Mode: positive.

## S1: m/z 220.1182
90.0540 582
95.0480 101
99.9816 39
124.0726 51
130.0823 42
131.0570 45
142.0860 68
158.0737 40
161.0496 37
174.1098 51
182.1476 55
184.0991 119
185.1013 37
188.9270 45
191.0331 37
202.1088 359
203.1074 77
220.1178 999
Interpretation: The ion is C9H18NO5+. A better scan would help confirm this. Elutes at 0.9 min.

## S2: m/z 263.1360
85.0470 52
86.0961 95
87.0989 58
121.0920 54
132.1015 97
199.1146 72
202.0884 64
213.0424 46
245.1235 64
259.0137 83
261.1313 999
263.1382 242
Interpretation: Ion formula probably C12H20N2NaO3+. Another ion of the same compound would help confirm this. Elutes at 1.8 min.

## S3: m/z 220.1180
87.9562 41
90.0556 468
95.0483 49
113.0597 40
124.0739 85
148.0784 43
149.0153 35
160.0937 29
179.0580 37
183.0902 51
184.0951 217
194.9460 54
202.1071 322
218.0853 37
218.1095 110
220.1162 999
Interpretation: [M+H]+ of C9H17NO5, probably pantothenic acid, CC(C)(CO)C(O)C(=O)NCCC(=O)O. A better scan would help confirm this. Estimated probability 0.87. Elutes at 0.9 min.
Possible structures for C9H17NO5 [M+H]+ (probability): pantothenic acid, CC(C)(CO)C(O)C(=O)NCCC(=O)O: 0.87; other: 0.13
Peak assignments: 202.1071: C9H16NO4+; 113.0597: C6H9O2+; 95.0483: C6H7O+; 90.0556: C3H8NO2+

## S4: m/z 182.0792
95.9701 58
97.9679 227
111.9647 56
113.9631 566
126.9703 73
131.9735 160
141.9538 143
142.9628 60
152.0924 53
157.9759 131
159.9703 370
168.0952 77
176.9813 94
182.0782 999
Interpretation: Likely inorganic or metal-containing ion. Estimated probability 0.80. Elutes at 0.7 min.

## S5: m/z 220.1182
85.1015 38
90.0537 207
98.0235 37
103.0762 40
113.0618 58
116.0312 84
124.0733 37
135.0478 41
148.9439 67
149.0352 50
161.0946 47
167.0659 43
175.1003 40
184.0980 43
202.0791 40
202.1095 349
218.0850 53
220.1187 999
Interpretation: The ion is C9H18NO5+. A better scan would help confirm this. Elutes at 0.8 min.

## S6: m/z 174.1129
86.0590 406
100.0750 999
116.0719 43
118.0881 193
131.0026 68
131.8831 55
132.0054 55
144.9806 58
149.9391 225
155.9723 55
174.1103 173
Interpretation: Ion C8H16NO3+, likely [M+H]+ of C8H15NO3; structure open. A better scan would help confirm this. Estimated probability 0.91. Elutes at 1.4 min.
Possible structures for C8H15NO3 [M+H]+ (probability): methyl 3-morpholin-4-ylpropanoate, COC(=O)CCN1CCOCC1: 0.11; other: 0.89
Peak assignments: 174.1103: C8H16NO3+ (precursor); 100.0750: C5H10NO+; 86.0590: C4H8NO+

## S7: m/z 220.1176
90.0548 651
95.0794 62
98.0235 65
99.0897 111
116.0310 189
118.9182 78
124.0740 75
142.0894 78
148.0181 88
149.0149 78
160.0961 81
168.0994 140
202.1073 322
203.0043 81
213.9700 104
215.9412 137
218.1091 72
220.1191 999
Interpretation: Ion C9H18NO5+, likely [M+H]+ of C9H17NO5; structure open. Elutes at 0.8 min.

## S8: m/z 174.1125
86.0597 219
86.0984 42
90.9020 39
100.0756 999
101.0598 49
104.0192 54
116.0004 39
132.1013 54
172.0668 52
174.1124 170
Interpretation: Ion C8H16NO3+, likely [M+H]+ of C8H15NO3; structure open. A better scan would help confirm this. Estimated probability 0.85. Elutes at 1.5 min.
Peak assignments: 174.1124: C8H16NO3+ (precursor); 132.1013: C6H14NO2+; 101.0598: C5H9O2+; 100.0756: C5H10NO+; 86.0597: C4H8NO+

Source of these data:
Organism: Homo sapiens
MS platform: maXis impact HD
Sample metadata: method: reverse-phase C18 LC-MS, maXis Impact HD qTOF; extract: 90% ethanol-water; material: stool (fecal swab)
Dataset: American Gut Phase 1 - Metabolomics
MassIVE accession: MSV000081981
